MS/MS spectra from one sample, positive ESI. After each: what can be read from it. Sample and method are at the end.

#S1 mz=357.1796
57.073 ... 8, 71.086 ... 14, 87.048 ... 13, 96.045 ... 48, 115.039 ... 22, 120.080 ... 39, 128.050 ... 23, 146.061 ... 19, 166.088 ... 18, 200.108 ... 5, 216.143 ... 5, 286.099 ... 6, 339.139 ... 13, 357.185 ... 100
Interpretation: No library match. No confident formula. Fragments with one fitting formula: 128.050 C9H6N+, 115.039 C5H7O3+, 71.086 C5H11+. tR 11.7 min.

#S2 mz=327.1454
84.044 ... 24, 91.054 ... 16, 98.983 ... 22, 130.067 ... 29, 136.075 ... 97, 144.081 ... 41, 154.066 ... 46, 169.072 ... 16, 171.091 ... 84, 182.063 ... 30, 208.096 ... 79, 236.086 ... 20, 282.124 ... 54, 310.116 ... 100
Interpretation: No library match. No confident formula. Losses from the precursor: CH3NO to 282.124. Fragments with one fitting formula: 144.081 C10H10N+, 91.054 C7H7+, 84.044 C4H6NO+. Often a marker: 91.054 (benzyl or tropylium), 84.044 (glutamate or glutamine fragment); isomers are possible. tR 12.1 min.

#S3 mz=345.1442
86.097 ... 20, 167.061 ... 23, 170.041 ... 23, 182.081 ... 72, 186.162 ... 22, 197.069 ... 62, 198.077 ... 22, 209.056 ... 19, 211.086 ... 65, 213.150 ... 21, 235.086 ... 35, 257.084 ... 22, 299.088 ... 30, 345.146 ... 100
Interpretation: Tentative composition C18H21N2O5+. The call may need more than this one scan. tR 12.1 min.
Peaks:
345.146 C18H21N2O5+ (precursor)
257.084 C18H11NO+•
235.086 C15H11N2O+
211.086 C13H11N2O+
209.056 C9H9N2O4+
198.077 C9H12NO4+
197.069 C9H11NO4+•
182.081 C9H12NO3+
167.061 C11H7N2+
86.097 C5H12N+
Structure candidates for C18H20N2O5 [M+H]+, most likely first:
Tyr-Tyr, NC(Cc1ccc(O)cc1)C(=O)NC(Cc1ccc(O)cc1)C(=O)O 0.46
none of these 0.54

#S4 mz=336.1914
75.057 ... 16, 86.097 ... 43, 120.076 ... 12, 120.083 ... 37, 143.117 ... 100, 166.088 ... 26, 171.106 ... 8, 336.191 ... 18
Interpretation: Tentative composition C17H26N3O4+. The call may need more than this one scan. tR 11.8 min.

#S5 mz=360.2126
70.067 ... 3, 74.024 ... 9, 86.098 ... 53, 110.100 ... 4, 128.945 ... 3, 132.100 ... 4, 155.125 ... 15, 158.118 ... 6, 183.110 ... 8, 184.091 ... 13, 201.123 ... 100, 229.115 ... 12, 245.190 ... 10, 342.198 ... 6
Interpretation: [M+H]+ of C16H29N3O6; a weak lead is Asp-Leu-Ile, CCC(C)C(NC(=O)C(CC(C)C)NC(=O)C(N)CC(=O)O)C(=O)O or something close to it. This scan alone may not settle the call. tR 11.6 min.
Peaks:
201.123 C9H17N2O3+
158.118 C8H16NO2+
74.024 C2H4NO2+

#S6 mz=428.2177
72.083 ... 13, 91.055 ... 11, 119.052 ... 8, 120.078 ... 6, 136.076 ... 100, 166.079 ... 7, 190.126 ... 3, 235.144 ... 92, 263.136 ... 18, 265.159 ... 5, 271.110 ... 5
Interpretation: [M+H]+ of C23H29N3O5; probably Tyr-Val-Phe, CC(C)C(NC(=O)C(N)Cc1ccc(O)cc1)C(=O)NC(Cc1ccccc1)C(=O)O or a near isomer. tR 11.9 min.
Peaks:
265.159 C19H21O+
235.144 C13H19N2O2+
136.076 C8H10NO+
120.078 C3H10N3O2+
Structure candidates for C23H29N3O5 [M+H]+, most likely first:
Tyr-Val-Phe, CC(C)C(NC(=O)C(N)Cc1ccc(O)cc1)C(=O)NC(Cc1ccccc1)C(=O)O 0.70
none of these 0.30

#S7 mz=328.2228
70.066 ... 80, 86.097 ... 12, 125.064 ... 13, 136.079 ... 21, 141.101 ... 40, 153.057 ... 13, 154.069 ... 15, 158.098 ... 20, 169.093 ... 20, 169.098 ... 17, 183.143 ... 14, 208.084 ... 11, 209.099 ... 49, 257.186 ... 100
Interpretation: C16H30N3O4+; most likely C16H29N3O4 as [M+H]+. No structure assigned. tR 12.1 min.
Peaks:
257.186 C13H25N2O3+ (loss of C3H5NO)
169.098 C8H13N2O2+
153.057 C11H7N+•
86.097 C5H12N+
70.066 C4H8N+
Structure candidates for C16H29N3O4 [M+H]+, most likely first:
CCOC(=O)C(NC(=O)C1CCCN1C(=O)C(C)N)C(C)CC (in silico) 0.10
CCC(C)C(NC(=O)C1CCCN1C(=O)C(N)C(C)C)C(=O)O 0.04
none of these 0.86

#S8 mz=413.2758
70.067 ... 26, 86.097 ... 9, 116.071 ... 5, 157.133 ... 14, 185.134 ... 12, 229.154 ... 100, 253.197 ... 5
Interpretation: Composition C20H37N4O5+; not identified further. This scan alone may not settle the call. tR 12.4 min.

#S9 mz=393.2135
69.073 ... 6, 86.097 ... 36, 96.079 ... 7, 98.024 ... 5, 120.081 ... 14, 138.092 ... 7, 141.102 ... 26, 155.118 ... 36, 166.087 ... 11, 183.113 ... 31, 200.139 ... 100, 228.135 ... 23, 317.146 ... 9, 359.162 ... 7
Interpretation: [M+H]+ of C19H28N4O5; a weak lead is Asn-Leu-Phe, CC(C)CC(NC(=O)C(N)CC(N)=O)C(=O)NC(Cc1ccccc1)C(=O)O or something close to it. tR 11.7 min.
Peaks:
228.135 C10H18N3O3+
200.139 C9H18N3O2+
183.113 C9H15N2O2+
166.087 C9H12NO2+
155.118 C8H15N2O+
141.102 C7H13N2O+
138.092 C8H12NO+
120.081 C8H10N+
98.024 C4H4NO2+
86.097 C5H12N+
Structure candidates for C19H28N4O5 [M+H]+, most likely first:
Asn-Ile-Phe, CCC(C)C(NC(=O)C(N)CC(N)=O)C(=O)NC(Cc1ccccc1)C(=O)O 0.06
Asn-Leu-Phe, CC(C)CC(NC(=O)C(N)CC(N)=O)C(=O)NC(Cc1ccccc1)C(=O)O 0.05
none of these 0.89

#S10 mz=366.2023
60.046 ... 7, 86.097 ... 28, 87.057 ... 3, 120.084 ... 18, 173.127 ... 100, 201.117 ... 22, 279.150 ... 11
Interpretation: Composition C18H28N3O5+; not identified further. This scan alone may not settle the call. Some main peaks are unassigned, so the spectrum may be mixed. tR 12.4 min.

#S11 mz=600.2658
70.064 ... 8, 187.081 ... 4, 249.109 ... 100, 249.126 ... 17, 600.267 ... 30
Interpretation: Tentative composition C28H42NO13+. This scan alone may not settle the call. Some main peaks are unassigned, so the spectrum may be mixed. tR 11.7 min.

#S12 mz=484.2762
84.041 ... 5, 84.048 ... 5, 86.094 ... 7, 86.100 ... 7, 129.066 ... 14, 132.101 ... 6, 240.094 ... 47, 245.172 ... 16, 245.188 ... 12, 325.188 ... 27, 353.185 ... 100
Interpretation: C22H38N5O7+; most likely C22H37N5O7 as [M+H]+. No structure assigned. tR 12.4 min.
Peaks:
325.188 C15H25N4O4+
245.188 C12H25N2O3+
240.094 C5H14N5O6+
129.066 C5H9N2O2+

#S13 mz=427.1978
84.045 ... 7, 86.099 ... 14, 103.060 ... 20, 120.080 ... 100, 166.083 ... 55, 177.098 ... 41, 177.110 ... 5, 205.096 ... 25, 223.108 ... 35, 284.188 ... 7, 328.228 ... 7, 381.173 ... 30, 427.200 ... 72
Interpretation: C22H27N4O5+; most likely C22H26N4O5 as [M+H]+. No structure assigned. tR 11.8 min.

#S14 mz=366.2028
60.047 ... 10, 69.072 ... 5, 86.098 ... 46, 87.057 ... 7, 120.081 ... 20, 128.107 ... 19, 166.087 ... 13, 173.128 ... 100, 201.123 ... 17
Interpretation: [M+H]+ of C18H27N3O5; a weak lead is Ser-Leu-Phe, CC(C)CC(NC(=O)C(N)CO)C(=O)NC(Cc1ccccc1)C(=O)O or something close to it. tR 11.7 min.
Peaks:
173.128 C8H17N2O2+
166.087 C9H12NO2+
128.107 C7H14NO+
120.081 C8H10N+
Structure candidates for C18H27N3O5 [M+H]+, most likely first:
Ser-Leu-Phe, CC(C)CC(NC(=O)C(N)CO)C(=O)NC(Cc1ccccc1)C(=O)O 0.26
Ser-Ile-Phe, CCC(C)C(NC(=O)C(N)CO)C(=O)NC(Cc1ccccc1)C(=O)O 0.07
none of these 0.67

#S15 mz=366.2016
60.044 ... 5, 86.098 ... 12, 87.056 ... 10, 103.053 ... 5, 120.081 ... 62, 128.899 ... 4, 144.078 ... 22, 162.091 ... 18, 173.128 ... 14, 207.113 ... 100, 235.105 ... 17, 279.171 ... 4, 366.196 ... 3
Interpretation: C18H28N3O5+; most likely C18H27N3O5 as [M+H]+. No structure assigned. tR 12.0 min.
Peaks:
279.171 C15H23N2O3+ (loss of C3H5NO2)
207.113 C11H15N2O2+
162.091 C10H12NO+
120.081 C8H10N+
87.056 C3H7N2O+
60.044 C2H6NO+
Structure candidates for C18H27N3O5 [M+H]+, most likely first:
Ser-Phe-Leu, CC(C)CC(NC(=O)C(Cc1ccccc1)NC(=O)C(N)CO)C(=O)O 0.20
Ser-Phe-Ile, CCC(C)C(NC(=O)C(Cc1ccccc1)NC(=O)C(N)CO)C(=O)O 0.14
none of these 0.66

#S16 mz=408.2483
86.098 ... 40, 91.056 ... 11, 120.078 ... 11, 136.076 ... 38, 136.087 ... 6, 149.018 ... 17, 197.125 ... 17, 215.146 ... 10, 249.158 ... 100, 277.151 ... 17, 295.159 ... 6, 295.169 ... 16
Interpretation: C21H34N3O5+; most likely C21H33N3O5 as [M+H]+. No structure assigned. This scan alone may not settle the call. tR 12.2 min.
Peaks:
295.169 C20H23O2+
136.087 C7H10N3+
136.076 C8H10NO+
Structure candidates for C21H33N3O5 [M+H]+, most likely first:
Tyr-Leu-Leu, CC(C)CC(NC(=O)C(CC(C)C)NC(=O)C(N)Cc1ccc(O)cc1)C(=O)O 0.12
Neurotensin 11-13, CCC(C)C(NC(=O)C(N)Cc1ccc(O)cc1)C(=O)NC(CC(C)C)C(=O)O 0.05
Leu-Tyr-Leu, CC(C)CC(N)C(=O)NC(Cc1ccc(O)cc1)C(=O)NC(CC(C)C)C(=O)O 0.05
Ile-Tyr-Ile, CCC(C)C(N)C(=O)NC(Cc1ccc(O)cc1)C(=O)NC(C(=O)O)C(C)CC 0.05
Ile-Tyr-Leu, CCC(C)C(N)C(=O)NC(Cc1ccc(O)cc1)C(=O)NC(CC(C)C)C(=O)O 0.05
none of these 0.68

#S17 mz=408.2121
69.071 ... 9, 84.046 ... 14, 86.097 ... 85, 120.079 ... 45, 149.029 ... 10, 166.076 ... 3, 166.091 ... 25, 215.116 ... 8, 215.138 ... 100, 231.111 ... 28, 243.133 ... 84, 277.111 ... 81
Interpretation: Tentative composition C20H30N3O6+. The call may need more than this one scan. tR 11.6 min.
Peaks:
277.111 C18H15NO2+•
86.097 C5H12N+
Structure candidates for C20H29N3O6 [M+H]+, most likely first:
CC(C)CC(NC(=O)CCC(N)C(=O)O)C(=O)NC(Cc1ccccc1)C(=O)O (in silico) 0.11
CCC(C)C(NC(=O)CCC(N)C(=O)O)C(=O)NC(Cc1ccccc1)C(=O)O 0.07
none of these 0.82

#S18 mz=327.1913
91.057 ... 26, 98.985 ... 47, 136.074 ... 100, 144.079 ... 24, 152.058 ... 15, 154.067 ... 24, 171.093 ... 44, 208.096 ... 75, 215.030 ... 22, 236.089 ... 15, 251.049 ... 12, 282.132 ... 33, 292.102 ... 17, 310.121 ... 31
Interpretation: Tentative composition C16H27N2O5+. The call may need more than this one scan. tR 12.1 min.

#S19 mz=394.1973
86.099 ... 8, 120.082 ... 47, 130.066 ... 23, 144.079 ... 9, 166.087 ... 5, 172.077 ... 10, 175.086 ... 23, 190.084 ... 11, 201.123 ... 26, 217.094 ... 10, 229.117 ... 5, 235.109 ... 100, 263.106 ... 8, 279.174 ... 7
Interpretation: C19H28N3O6+; most likely C19H27N3O6 as [M+H]+. No structure assigned. tR 12.4 min.
Peaks:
235.109 C12H15N2O3+
201.123 C9H17N2O3+
172.077 C11H10NO+
166.087 C9H12NO2+
130.066 C9H8N+
120.082 C8H10N+
Structure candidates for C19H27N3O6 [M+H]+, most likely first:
Asp-Phe-Leu, CC(C)CC(NC(=O)C(Cc1ccccc1)NC(=O)C(N)CC(=O)O)C(=O)O 0.30
Asp-Phe-Ile, CCC(C)C(NC(=O)C(Cc1ccccc1)NC(=O)C(N)CC(=O)O)C(=O)O 0.18
none of these 0.52

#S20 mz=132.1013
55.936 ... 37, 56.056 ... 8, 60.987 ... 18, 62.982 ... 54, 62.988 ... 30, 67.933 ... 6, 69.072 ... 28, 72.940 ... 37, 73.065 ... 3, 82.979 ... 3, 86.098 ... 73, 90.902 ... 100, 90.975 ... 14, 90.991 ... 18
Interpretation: Composition C6H14NO2+; not identified further. Some main peaks are unassigned, so the spectrum may be mixed. tR 11.8 min.

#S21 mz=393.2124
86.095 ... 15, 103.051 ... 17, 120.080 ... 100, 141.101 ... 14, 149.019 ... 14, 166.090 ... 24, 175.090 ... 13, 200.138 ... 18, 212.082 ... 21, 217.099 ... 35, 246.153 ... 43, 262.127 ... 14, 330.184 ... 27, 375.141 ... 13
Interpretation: Tentative composition C19H29N4O5+. tR 12.2 min.

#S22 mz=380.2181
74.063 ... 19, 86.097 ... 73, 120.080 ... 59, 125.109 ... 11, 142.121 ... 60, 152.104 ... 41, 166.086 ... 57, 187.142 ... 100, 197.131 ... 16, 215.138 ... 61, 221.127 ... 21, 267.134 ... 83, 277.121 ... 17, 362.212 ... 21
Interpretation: C19H30N3O5+; most likely C19H29N3O5 as [M+H]+. No structure assigned. This scan alone may not settle the call. tR 11.8 min.
Peaks:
267.134 C13H19N2O4+
166.086 C9H12NO2+
152.104 C4H14N3O3+
120.080 C8H10N+
86.097 C5H12N+
Structure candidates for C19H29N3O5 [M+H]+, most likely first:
Thr-Phe-Leu, CC(C)CC(NC(=O)C(Cc1ccccc1)NC(=O)C(N)C(C)O)C(=O)O 0.18
Thr-Phe-Ile, CCC(C)C(NC(=O)C(Cc1ccccc1)NC(=O)C(N)C(C)O)C(=O)O 0.07
none of these 0.75

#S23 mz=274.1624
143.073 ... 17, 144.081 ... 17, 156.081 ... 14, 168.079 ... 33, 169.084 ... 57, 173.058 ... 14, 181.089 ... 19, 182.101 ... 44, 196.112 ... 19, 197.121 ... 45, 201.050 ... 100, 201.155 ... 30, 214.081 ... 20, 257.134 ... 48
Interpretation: Tentative composition C16H21N2O2+. The selected precursor is its M+1 isotope peak. tR 12.3 min.

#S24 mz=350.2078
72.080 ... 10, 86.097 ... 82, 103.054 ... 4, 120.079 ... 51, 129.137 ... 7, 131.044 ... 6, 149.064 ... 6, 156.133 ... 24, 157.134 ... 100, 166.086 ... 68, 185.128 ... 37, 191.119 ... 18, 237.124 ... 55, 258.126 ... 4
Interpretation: [M+H]+ of C18H27N3O4; a weak lead is Ile-Ala-Phe, CCC(C)C(N)C(=O)NC(C)C(=O)NC(Cc1ccccc1)C(=O)O or something close to it. tR 11.9 min.
Peaks:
237.124 C12H17N2O3+
191.119 C11H15N2O+
166.086 C9H12NO2+
157.134 C8H17N2O+
86.097 C5H12N+
Structure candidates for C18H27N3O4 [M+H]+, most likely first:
Ile-Ala-Phe, CCC(C)C(N)C(=O)NC(C)C(=O)NC(Cc1ccccc1)C(=O)O 0.55
Leu-Ala-Phe, CC(C)CC(N)C(=O)NC(C)C(=O)NC(Cc1ccccc1)C(=O)O 0.06
none of these 0.39

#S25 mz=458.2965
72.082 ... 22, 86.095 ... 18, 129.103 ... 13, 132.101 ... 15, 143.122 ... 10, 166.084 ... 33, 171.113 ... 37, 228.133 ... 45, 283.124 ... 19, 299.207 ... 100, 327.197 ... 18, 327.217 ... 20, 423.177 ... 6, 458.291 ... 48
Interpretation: Tentative composition C21H40N5O6+. tR 11.5 min.
Peaks:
299.207 C14H27N4O3+
171.113 C8H15N2O2+
132.101 C6H14NO2+
129.103 C6H13N2O+

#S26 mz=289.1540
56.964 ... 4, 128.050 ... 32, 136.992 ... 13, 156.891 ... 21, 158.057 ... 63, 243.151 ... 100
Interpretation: Tentative composition C16H21N2O3+. tR 12.1 min.

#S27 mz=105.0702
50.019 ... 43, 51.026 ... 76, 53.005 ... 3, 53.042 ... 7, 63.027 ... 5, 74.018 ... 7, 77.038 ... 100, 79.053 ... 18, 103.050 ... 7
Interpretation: Composition C8H9+; not identified further. This scan alone may not settle the call. Some main peaks are unassigned, so the spectrum may be mixed. tR 11.5 min.

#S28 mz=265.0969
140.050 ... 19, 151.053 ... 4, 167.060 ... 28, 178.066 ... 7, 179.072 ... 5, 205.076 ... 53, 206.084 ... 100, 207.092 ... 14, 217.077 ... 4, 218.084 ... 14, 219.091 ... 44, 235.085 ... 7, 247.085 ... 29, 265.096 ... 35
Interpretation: [M+H]+ of C16H12N2O2, probably Perlolyrine, OCc1ccc(-c2nccc3c2[nH]c2ccccc23)o1. tR 12.3 min.
Peaks:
265.096 C16H13N2O2+ (precursor)
219.091 C15H11N2+ (loss of CH2O2)
218.084 C15H10N2+•
217.077 C15H9N2+ (loss of CH4O2)
207.092 C14H11N2+ (loss of C2H2O2)
206.084 C14H10N2+•
205.076 C14H9N2+ (loss of C2H4O2)
178.066 C13H8N+ (loss of C3H5NO2)
167.060 C11H7N2+ (loss of C5H6O2)
140.050 C10H6N+
Structure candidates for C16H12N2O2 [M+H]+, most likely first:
Perlolyrine, OCc1ccc(-c2nccc3c2[nH]c2ccccc23)o1 0.77
[2-(9H-pyrido[3,4-b]indol-1-yl)furan-3-yl]methanol, OCc1ccoc1-c1nccc2c1[nH]c1ccccc12 0.03
none of these 0.20

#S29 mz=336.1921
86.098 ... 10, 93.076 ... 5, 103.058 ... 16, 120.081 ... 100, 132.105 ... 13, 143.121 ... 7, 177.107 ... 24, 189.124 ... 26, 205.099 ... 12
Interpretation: C17H26N3O4+; most likely C17H25N3O4 as [M+H]+. No structure assigned. This scan alone may not settle the call. tR 12.3 min.
Peaks:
189.124 C8H17N2O3+
120.081 C8H10N+
Structure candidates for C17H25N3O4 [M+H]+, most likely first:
Gly-Phe-Leu, CC(C)CC(NC(=O)C(Cc1ccccc1)NC(=O)CN)C(=O)O 0.18
Gly-Phe-Ile, CCC(C)C(NC(=O)C(Cc1ccccc1)NC(=O)CN)C(=O)O 0.06
Phe-Gly-Leu, CC(C)CC(NC(=O)CNC(=O)C(N)Cc1ccccc1)C(=O)O 0.03
none of these 0.73

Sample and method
Source given for the study: vinegar
Acquired on: Agilent 5977B,  TripleTOF5600
Material: commercial vinegar
Data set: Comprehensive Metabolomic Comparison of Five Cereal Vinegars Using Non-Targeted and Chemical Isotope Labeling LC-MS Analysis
Tags: GC-MS, LC-MS
